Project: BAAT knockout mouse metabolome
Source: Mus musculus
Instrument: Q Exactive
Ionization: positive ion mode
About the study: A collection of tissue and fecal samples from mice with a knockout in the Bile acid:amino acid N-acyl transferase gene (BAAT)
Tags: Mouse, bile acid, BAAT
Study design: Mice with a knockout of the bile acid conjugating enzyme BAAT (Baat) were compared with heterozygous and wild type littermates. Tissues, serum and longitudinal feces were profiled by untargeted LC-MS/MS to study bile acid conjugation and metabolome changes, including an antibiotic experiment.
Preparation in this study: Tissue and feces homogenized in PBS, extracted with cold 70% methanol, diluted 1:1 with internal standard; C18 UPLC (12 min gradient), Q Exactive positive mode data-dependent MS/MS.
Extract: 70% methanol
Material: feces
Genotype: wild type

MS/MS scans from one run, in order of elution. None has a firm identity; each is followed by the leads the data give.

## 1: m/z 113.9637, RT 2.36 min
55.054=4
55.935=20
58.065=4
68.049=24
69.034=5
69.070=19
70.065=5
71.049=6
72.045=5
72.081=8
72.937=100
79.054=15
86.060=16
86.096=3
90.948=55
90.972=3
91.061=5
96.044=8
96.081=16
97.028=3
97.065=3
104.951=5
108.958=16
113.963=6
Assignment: Reads as iron adduct ion (FeC2H4NO+).

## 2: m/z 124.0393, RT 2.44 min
68.049=2 C4H6N+ (C2O2 lost)
70.935=1
80.049=8 C5H6N+ (CO2 lost)
96.044=17 C5H6NO+ (CO lost)
96.081=3
112.039=4
124.039=100 precursor
Assignment: Likely formula C6H5NO2 ([M+H]+, ion C6H6NO2+).

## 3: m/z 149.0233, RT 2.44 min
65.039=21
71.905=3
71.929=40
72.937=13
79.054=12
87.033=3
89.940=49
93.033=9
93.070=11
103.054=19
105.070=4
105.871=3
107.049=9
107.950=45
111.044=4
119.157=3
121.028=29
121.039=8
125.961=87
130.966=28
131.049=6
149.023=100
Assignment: The ion is C8H5O3+. Possibly formed in the source. Much of the strong signal is not assigned to this ion.

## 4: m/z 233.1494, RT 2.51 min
56.050=16 C3H6N+
58.065=4
74.060=100 C3H8NO+
86.096=22 C5H12N+
132.102=18 C6H14NO2+
187.144=11 C9H19N2O2+ (CH2O2 lost)
215.139=5 C10H19N2O3+ (H2O lost)
233.149=15 precursor
Assignment: Likely formula C10H20N2O4 ([M+H]+, ion C10H21N2O4+). Class: Carboxylic acids and derivatives.
Ranked candidates for C10H20N2O4 [M+H]+: Threonylleucine, CC(C)CC(NC(=O)C(N)C(C)O)C(=O)O (0.30); Thr-Ile, CCC(C)C(NC(=O)C(N)C(C)O)C(=O)O (0.10); none of these (0.60)

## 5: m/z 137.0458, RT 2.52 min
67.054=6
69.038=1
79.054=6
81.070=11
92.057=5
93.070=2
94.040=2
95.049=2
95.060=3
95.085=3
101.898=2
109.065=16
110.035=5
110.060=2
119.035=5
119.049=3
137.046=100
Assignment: The ion is C5H5N4O+.

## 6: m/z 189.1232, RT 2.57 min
86.096=100 C5H12N+
118.065=10 C8H8N+ (H9NO3 lost)
119.068=12
132.102=45 C6H14NO2+ (C2H3NO lost)
143.118=29 C7H15N2O+ (CH2O2 lost)
145.084=6
146.060=11
147.063=23
189.124=3 precursor
Assignment: [M+H]+ of C8H16N2O3; a weak lead is Gly-Ile, CCC(C)C(NC(=O)CN)C(=O)O or something close to it. Class: Carboxylic acids and derivatives.
Ranked candidates for C8H16N2O3 [M+H]+: Gly-Leu, CC(C)CC(NC(=O)CN)C(=O)O (0.30); Gly-Ile, CCC(C)C(NC(=O)CN)C(=O)O (0.11); none of these (0.59)

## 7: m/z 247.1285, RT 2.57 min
57.034=4
69.070=11 C5H9+
70.065=4 C4H8N+
72.081=7 C4H10N+
85.039=4 C3H5N2O+
86.096=65 C5H12N+
87.055=3
88.039=31 C3H6NO2+
98.984=100
110.023=9 C5H4NO2+
113.107=7 C6H13N2+
116.995=3
130.049=3
130.065=3
132.102=28 C6H14NO2+
141.102=17 C7H13N2O+
166.086=11 C9H12NO2+ (CH7NO3 lost)
173.021=35
187.107=7 C8H15N2O3+ (C2H4O2 lost)
201.123=20 C9H17N2O3+ (CH2O2 lost)
212.091=9 C10H14NO4+ (H2O + NH3 lost)
229.117=11 C10H17N2O4+ (H2O lost)
247.129=12 precursor
Assignment: [M+H]+ of C10H18N2O5; a weak lead is aspartylleucine, CC(C)CC(NC(=O)C(N)CC(=O)O)C(=O)O or something close to it. Class: Carboxylic acids and derivatives.
Ranked candidates for C10H18N2O5 [M+H]+: aspartylleucine, CC(C)CC(NC(=O)C(N)CC(=O)O)C(=O)O (0.60); Asp-Ile, CCC(C)C(NC(=O)C(N)CC(=O)O)C(=O)O (0.10); none of these (0.30)

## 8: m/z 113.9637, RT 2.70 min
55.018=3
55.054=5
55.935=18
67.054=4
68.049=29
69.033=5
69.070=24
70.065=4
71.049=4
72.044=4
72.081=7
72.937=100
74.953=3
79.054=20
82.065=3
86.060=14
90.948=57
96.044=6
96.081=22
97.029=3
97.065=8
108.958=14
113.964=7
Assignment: Reads as iron adduct ion (FeC2H4NO+).

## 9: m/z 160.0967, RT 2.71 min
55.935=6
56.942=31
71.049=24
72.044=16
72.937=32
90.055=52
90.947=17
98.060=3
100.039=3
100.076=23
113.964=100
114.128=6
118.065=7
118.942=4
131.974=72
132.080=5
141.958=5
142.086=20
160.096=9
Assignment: Likely formula C7H13NO3 ([M+H]+, ion C7H14NO3+). Much of the strong signal is not assigned to this ion.

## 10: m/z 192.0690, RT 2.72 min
55.018=37 C3H3O+
61.011=6 C2H5S+
73.028=3
81.070=3
86.006=4
86.038=4
86.060=87 C4H8NO+ (*CCNC(C)=O)
102.037=5 C4H8NS+ (C3H6O3 lost)
105.000=71 C3H5O2S+ (C4H9NO lost)
115.021=11 C5H7OS+ (C2H7NO2 lost)
118.065=6
120.081=5
132.048=100 C5H10NOS+ (*CSCCNC(C)=O)
133.032=45 C5H9O2S+ (*CCSCCC(=O)O)
146.027=5 C5H8NO2S+ (C2H6O lost)
146.060=66
146.096=8
148.075=10
174.057=14 C7H12NO2S+ (H2O lost)
174.075=4
Assignment: Likely 3-(2-acetamidoethylsulfanyl)propanoic acid, CC(=O)NCCSCCC(=O)O (C7H13NO3S, [M+H]+).
Ranked candidates for C7H13NO3S [M+H]+: 3-(2-acetamidoethylsulfanyl)propanoic acid, CC(=O)NCCSCCC(=O)O (0.71); none of these (0.29)

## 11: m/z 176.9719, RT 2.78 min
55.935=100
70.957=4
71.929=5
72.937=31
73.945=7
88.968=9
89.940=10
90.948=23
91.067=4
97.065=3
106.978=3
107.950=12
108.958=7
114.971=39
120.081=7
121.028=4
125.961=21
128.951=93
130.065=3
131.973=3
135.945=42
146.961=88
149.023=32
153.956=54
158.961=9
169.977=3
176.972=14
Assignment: Reads as inorganic or metal-containing ion.

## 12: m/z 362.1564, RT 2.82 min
50.963=3
57.034=8 C3H5O+
71.049=23 C4H7O+
84.081=6
86.096=12
89.060=4 C4H9O2+
98.984=5 H4O4P+
124.845=4
129.103=5
145.086=100 C7H13O3+
155.010=5 C3H8O5P+
174.096=6
281.078=15 C10H18O7P+ (C2H11NO2 lost)
324.719=4
Assignment: Best ion formula, uncertain: C12H29NO9P+.
Ranked candidates for C12H25O9P [M+NH4]+: CCCC(=O)OCC(O)COP(=O)(O)OCC(O)COCC (in silico) (0.10); none of these (0.90)

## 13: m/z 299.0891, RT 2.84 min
57.034=21 C3H5O+
57.070=7 C4H9+
67.054=7 C5H7+
69.070=5 C5H9+
70.065=9
71.049=47 C4H7O+
71.086=5 C5H11+
81.070=7 C6H9+
84.081=9
87.044=29 C4H7O2+
89.060=10 C4H9O2+
98.984=57 H4O4P+
108.044=5
122.060=4
132.046=5
135.055=5
145.086=100 C7H13O3+
148.075=6
150.091=5
155.010=100 C3H8O5P+
160.076=5
178.086=8
182.848=4
194.081=19
203.081=6
204.065=5
221.091=10
222.076=31
225.052=22 C7H14O6P+ (C3H6O2 lost)
225.071=5
239.102=17
246.076=10
264.087=28
281.078=11 C10H18O7P+ (H2O lost)
Assignment: Best ion formula, uncertain: C10H20O8P+.
Ranked candidates: PG 4:0, CCCC(=O)OCC(O)COP(=O)(O)OCC(O)CO as [M+H-H2O]+ (0.26); CCCC(=O)OCC(COP(=O)(O)O)OC(=O)CC as [M+H]+ (0.04); none of these (0.70)

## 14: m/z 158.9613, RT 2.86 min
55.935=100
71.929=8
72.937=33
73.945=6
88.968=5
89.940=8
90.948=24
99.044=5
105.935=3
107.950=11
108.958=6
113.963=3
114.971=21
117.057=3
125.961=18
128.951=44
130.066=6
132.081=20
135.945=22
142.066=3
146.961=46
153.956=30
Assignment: Reads as inorganic or metal-containing ion.

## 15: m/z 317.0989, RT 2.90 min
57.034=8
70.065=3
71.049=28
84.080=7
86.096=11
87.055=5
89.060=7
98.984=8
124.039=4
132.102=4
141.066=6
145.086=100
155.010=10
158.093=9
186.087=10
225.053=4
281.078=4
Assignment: Low-mass fragments fit 145.086 C7H13O3+, 141.066 C6H9N2O2+, 89.060 C4H9O2+, 86.096 C5H12N+, 84.080 C5H10N+, 71.049 C4H7O+, 57.034 C3H5O+.

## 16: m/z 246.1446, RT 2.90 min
69.070=8 C5H9+
70.065=5 C4H8N+
72.081=10 C4H10N+
84.081=4
86.096=100 C5H12N+
87.055=35 C3H7N2O+
96.044=3
98.023=6 C4H4NO2+
110.023=12 C5H4NO2+
115.050=15 C4H7N2O2+
118.065=5 C8H8N+
127.087=11 C6H11N2O+
132.102=57 C6H14NO2+
141.102=9 C7H13N2O+
143.118=9 C7H15N2O+
146.060=4 C9H8NO+
152.071=15 C8H10NO2+ (C2H10N2O2 lost)
166.086=7 C9H12NO2+ (CH8N2O2 lost)
187.108=11 C8H15N2O3+ (C2H5NO lost)
188.070=15
189.123=13 C8H17N2O3+ (C2H3NO lost)
205.098=4
212.092=20
229.118=10 C10H17N2O4+ (NH3 lost)
Assignment: Likely formula C10H19N3O4 ([M+H]+, ion C10H20N3O4+). Class: Carboxylic acids and derivatives.
Ranked candidates for C10H19N3O4 [M+H]+: Asn-Leu, CC(C)CC(NC(=O)C(N)CC(N)=O)C(=O)O (0.17); Asparaginyl-Isoleucine, CCC(C)C(NC(=O)C(N)CC(N)=O)C(=O)O (0.09); none of these (0.74)
